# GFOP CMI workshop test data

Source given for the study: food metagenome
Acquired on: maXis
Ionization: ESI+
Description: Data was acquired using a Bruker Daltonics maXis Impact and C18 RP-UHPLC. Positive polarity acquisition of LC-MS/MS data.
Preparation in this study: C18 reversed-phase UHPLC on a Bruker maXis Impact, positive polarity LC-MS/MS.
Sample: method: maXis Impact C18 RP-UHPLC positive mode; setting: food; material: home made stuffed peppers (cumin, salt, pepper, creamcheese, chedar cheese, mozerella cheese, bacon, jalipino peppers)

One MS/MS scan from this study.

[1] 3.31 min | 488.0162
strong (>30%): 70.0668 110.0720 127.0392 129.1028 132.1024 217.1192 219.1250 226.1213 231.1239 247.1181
By mass alone: 70.0668 C4H8N+. Possible markers: 70.0668 (proline immonium).
